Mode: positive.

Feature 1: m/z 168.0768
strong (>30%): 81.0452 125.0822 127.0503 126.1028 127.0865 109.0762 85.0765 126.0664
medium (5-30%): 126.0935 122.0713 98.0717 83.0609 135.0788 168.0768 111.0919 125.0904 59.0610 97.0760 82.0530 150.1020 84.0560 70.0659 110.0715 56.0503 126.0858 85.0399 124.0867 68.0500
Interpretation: Ion formula probably C7H10N3O2+. Estimated probability 0.86. Retention 24.1 min.
Fragment ions: 56.0503 C3H6N+ | 59.0610 C2H7N2+ | 68.0500 C4H6N+ | 70.0659 C4H8N+ | 81.0452 C4H5N2+ | 83.0609 C4H7N2+ | 84.0560 C3H6N3+ | 85.0399 C3H5N2O+ | 85.0765 C4H9N2+ | 97.0760 C5H9N2+ | 98.0717 C4H8N3+ | 109.0762 C6H9N2+ | 110.0715 C5H8N3+ | 122.0713 C6H8N3+ | 124.0867 C6H10N3+ | 126.0664 C5H8N3O+ | 127.0503 C5H7N2O2+ | 168.0768 C7H10N3O2+ (precursor)

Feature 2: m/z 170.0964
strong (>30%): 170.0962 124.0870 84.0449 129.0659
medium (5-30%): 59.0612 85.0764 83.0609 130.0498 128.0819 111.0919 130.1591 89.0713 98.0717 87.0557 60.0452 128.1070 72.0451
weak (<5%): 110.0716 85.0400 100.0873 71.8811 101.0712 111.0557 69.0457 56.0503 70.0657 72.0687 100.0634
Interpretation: Ion formula C12H12N+; adduct and structure open. May be an in-source fragment. Some main peaks are unassigned, so the spectrum may be mixed. Retention 24.1 min.

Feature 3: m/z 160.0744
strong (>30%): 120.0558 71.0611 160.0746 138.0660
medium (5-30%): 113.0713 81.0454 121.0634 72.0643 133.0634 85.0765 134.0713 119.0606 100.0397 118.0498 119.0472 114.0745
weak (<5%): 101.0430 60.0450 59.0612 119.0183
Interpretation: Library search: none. No formula scored well. Neutral losses: HCN to 133.0634. Fragments with one fitting formula: 119.0606 C7H7N2+, 81.0454 C4H5N2+. Retention 24.2 min.

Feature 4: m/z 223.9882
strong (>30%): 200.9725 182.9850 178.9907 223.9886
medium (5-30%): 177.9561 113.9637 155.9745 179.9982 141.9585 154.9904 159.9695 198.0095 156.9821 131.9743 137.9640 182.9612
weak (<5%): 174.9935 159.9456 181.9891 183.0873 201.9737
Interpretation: Likely inorganic or metal-containing ion. Estimated probability 0.80. Retention 24.2 min.

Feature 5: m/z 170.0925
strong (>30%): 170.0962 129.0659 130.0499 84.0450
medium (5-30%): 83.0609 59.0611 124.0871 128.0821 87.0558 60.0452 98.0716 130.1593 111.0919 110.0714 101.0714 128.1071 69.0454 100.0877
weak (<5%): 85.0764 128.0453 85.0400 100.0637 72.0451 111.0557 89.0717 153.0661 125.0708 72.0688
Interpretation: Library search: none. No formula scored well. Neutral losses: C2H2O to 128.0821, CH2O2 to 124.0871, C2H4O2 to 110.0714. Fragments with one fitting formula: 129.0659 C5H9N2O2+, 111.0919 C6H11N2+, 111.0557 C5H7N2O+, 101.0714 C4H9N2O+, 89.0717 C3H9N2O+, 87.0558 C3H7N2O+, 85.0764 C4H9N2+, 85.0400 C3H5N2O+, 84.0450 C4H6NO+, 83.0609 C4H7N2+, 72.0451 C3H6NO+, 69.0454 C3H5N2+, 60.0452 C2H6NO+, 59.0611 C2H7N2+. Commonly read as 84.0450 (glutamate or glutamine fragment), though other structures fit. Retention 24.2 min.

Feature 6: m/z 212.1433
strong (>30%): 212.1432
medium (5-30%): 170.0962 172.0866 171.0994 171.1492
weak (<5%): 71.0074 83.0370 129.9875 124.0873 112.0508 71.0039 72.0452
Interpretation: Ion C15H18N+, likely [M+H]+ of C15H17N; structure open. Estimated probability 0.83. Retention 24.2 min.
Chance of each structure: pronethalol, CC(C)NCC(O)c1ccc2ccccc2c1 as [M+H-H2O]+ (14%) | N-phenyl-4-propan-2-ylaniline, CC(C)c1ccc(Nc2ccccc2)cc1 as [M+H]+ (4%) | other (82%)
Fragment ions: 170.0962 C12H12N+ | 212.1432 C15H18N+ (precursor)

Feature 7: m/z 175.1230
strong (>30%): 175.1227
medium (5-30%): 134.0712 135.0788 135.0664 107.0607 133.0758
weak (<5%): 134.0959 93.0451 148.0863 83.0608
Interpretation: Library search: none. No formula scored well. Neutral losses: C3H6 to 133.0758, C5H8 to 107.0607. Fragments with one fitting formula: 134.0959 C9H12N+, 133.0758 C8H9N2+, 107.0607 C6H7N2+, 93.0451 C5H5N2+, 83.0608 C4H7N2+. Retention 24.3 min.

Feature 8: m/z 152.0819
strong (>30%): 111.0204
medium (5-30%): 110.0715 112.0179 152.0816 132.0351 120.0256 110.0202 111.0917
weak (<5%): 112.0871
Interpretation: Ion formula probably C7H10N3O+. Some main peaks are unassigned, so the spectrum may be mixed. Retention 24.3 min.

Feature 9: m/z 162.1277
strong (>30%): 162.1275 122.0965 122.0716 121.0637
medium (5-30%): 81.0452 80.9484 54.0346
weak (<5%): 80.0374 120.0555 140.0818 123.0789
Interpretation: Ion formula probably C11H16N+. Retention 24.3 min.

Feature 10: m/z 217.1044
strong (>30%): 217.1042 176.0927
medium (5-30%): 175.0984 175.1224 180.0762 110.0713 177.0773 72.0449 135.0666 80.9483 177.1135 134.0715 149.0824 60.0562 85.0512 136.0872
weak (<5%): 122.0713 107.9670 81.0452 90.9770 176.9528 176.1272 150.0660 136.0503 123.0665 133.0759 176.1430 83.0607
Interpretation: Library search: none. No formula scored well. Fragments with one fitting formula: 81.0452 C4H5N2+. Retention 24.3 min.

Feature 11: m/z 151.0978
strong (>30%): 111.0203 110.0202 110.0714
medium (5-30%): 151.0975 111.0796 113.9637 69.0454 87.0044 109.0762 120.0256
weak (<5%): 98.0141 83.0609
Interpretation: Ion formula probably C7H11N4+. Some main peaks are unassigned, so the spectrum may be mixed. Retention 24.3 min.

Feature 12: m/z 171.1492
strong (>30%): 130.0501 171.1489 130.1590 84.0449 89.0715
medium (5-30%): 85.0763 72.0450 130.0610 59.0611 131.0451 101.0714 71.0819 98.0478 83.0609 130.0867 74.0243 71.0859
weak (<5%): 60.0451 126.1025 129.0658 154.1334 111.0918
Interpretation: Ion formula probably C9H19N2O+. This spectrum alone may not be enough to confirm it. Retention 24.3 min.

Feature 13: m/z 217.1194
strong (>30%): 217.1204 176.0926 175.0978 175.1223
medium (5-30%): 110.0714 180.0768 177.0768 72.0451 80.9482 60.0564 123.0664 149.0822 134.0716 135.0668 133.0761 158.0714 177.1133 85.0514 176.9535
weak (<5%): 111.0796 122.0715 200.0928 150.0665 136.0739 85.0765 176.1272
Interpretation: Ion formula probably C10H13N6+. Estimated probability 0.81. Retention 24.3 min.
Fragment ions: 85.0765 C4H9N2+ | 110.0714 C5H8N3+ | 122.0715 C6H8N3+ | 123.0664 C5H7N4+ | 133.0761 C8H9N2+ | 134.0716 C7H8N3+ | 135.0668 C6H7N4+ | 149.0822 C7H9N4+ | 158.0714 C9H8N3+ | 175.0978 C9H11N4+ | 176.0926 C8H10N5+ | 200.0928 C10H10N5+ | 217.1204 C10H13N6+ (precursor)

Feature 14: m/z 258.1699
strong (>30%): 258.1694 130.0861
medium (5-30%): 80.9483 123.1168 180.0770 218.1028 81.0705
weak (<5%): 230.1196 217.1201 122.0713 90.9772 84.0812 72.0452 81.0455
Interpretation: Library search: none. No formula scored well. Fragments with one fitting formula: 123.1168 C9H15+, 84.0812 C5H10N+, 81.0705 C6H9+. Retention 24.3 min.

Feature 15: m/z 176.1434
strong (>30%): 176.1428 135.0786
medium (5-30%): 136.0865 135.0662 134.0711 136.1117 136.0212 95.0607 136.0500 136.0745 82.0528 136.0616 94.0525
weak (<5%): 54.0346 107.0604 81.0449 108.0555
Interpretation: Ion formula probably C12H18N+. This spectrum alone may not be enough to confirm it. Retention 24.3 min.

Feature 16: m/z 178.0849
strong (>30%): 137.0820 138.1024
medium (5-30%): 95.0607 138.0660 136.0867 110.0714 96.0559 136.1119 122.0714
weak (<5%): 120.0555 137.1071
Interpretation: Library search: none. No formula scored well. Fragments with one fitting formula: 138.0660 C6H8N3O+, 136.0867 C7H10N3+. Retention 24.3 min.

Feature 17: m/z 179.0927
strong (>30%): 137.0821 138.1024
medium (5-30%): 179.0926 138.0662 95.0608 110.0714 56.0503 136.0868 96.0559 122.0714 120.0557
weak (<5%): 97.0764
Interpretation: Ion C8H11N4O+, likely [M+H]+ of C8H10N4O; structure open. Estimated probability 0.82. Retention 24.3 min.
Fragment ions: 56.0503 C3H6N+ | 95.0608 C5H7N2+ | 96.0559 C4H6N3+ | 97.0764 C5H9N2+ | 110.0714 C5H8N3+ | 120.0557 C6H6N3+ | 122.0714 C6H8N3+ | 136.0868 C7H10N3+ | 137.0821 C6H9N4+ | 138.0662 C6H8N3O+ | 179.0926 C8H11N4O+ (precursor)

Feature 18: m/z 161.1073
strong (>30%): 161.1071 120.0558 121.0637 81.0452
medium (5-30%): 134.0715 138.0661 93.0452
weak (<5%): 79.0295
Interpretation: Ion formula probably C10H13N2+. Retention 24.4 min.

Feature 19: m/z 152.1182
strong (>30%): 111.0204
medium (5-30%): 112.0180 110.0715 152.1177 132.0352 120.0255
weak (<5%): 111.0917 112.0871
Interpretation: Ion formula probably C8H14N3+. This spectrum alone may not be enough to confirm it. Some main peaks are unassigned, so the spectrum may be mixed. Retention 24.4 min.

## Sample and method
The study covers: Maribacter ulvicola strain DSM 15366, Algoriphagus sp. PR1, Zobellia uliginosa, Labrenzia sp. 011
Study design: Marine bacteria were cultured in marine broth and extracted by solid-phase extraction with stepwise methanol elution (20, 50, 100%). The data are for metabolite profiling of the extracts, with no defined comparison.
This injection: medium: marine broth; extract: SPE with methanol steps (20, 50, 100%)
Title: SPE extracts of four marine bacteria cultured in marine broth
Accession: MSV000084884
